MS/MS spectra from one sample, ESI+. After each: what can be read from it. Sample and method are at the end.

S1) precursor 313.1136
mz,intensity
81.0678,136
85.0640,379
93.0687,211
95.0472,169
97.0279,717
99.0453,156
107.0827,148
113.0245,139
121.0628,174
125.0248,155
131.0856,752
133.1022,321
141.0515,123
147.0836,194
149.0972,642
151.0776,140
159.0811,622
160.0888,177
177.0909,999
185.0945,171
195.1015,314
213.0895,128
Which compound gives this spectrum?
Tentative composition C11H21O10+. This scan alone may not settle the call. Eluted at 247 s.

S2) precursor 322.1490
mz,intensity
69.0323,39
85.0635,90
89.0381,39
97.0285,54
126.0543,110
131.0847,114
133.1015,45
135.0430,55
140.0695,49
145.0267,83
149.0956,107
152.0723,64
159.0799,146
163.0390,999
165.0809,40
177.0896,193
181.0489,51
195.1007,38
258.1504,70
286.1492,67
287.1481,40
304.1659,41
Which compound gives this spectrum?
Tentative composition C13H24NO8+. The call may need more than this one scan. Eluted at 362 s.
Chance of each structure for C13H24NO8 [M]+: C[N+](C)(C)CCOCCOC(=O)CC(O)(CC(=O)O)C(=O)O (in silico): 0.12 | something else: 0.88

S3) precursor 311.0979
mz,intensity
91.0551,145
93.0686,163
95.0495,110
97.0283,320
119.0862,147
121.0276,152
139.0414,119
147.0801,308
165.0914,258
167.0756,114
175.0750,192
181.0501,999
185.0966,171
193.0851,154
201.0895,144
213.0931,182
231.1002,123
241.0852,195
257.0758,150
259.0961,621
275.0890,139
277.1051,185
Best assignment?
Reads as metal adduct ion. Eluted at 412 s.

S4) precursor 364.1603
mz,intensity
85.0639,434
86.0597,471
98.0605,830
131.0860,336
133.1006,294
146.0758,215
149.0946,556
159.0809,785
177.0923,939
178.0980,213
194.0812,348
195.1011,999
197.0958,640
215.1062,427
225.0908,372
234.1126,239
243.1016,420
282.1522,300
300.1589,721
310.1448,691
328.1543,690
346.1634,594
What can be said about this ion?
Likely calcium adduct ion: CaC14H30NO7+. Eluted at 429 s.

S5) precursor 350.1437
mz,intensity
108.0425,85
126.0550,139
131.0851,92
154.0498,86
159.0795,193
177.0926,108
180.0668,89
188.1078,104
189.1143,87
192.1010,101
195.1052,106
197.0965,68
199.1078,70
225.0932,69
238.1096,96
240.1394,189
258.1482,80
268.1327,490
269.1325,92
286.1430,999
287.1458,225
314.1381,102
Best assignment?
Likely calcium adduct ion: CaC17H28NO2S+. Eluted at 447 s.

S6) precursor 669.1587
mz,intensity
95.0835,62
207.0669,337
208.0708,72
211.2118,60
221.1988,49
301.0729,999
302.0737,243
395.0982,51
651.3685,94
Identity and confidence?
Tentative composition C29H33O18+. Eluted at 483 s.

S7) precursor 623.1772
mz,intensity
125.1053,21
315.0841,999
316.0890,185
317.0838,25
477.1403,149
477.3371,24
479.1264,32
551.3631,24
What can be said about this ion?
Tentative composition C32H31O13+. Eluted at 486 s.

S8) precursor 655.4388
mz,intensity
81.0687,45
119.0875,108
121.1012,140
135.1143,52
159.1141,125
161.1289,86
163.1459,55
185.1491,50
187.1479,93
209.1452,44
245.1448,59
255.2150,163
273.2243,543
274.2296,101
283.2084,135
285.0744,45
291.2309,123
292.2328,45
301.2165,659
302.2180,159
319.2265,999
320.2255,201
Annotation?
Tentative composition C36H63O10+. Eluted at 705 s.

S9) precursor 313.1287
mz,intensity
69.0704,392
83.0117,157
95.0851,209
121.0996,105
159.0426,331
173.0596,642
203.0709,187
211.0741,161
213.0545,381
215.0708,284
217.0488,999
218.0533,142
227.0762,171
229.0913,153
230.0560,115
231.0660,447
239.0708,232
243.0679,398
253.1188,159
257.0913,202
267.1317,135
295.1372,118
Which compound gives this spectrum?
Reads as metal adduct ion. Eluted at 827 s.

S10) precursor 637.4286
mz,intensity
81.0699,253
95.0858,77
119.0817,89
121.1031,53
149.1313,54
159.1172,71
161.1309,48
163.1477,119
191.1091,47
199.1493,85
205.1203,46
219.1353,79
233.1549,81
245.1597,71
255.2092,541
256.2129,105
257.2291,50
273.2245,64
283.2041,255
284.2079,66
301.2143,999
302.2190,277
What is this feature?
Tentative composition C36H61O9+. This scan alone may not settle the call. Eluted at 889 s.

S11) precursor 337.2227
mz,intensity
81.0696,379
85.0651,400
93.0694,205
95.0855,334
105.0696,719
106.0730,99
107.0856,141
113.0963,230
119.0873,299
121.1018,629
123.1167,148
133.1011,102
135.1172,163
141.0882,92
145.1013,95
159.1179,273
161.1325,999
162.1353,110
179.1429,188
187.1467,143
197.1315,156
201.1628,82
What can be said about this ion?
Tentative composition C17H29N4O3+. The call may need more than this one scan. Eluted at 893 s.

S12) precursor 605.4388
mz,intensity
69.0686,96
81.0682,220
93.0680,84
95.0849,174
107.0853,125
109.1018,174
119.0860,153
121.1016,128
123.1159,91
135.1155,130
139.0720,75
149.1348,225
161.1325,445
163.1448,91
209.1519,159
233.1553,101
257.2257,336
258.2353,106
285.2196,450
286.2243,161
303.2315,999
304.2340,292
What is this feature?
Tentative composition C36H61O7+. This scan alone may not settle the call. Eluted at 934 s.

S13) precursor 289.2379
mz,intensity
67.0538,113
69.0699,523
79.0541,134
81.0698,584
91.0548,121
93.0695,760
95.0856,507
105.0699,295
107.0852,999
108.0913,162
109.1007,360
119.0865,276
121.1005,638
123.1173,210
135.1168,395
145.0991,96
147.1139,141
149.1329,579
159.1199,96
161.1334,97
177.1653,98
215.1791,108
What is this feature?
Tentative composition C16H33O4+. This ion alone may not settle the call. Eluted at 972 s.

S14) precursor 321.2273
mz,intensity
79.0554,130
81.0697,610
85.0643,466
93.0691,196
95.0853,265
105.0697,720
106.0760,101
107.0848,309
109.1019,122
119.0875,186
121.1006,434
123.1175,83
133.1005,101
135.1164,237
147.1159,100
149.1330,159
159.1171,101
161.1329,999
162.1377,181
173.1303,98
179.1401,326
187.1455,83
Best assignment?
Tentative composition C16H33O6+. The call may need more than this one scan. Eluted at 1108 s.

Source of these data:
Organism or sample type: Eremophila forrestii
MS platform: micrOTOF-Q II
This injection: setting: eremean; material: leaf extract; phylogenetic clade: h10
Data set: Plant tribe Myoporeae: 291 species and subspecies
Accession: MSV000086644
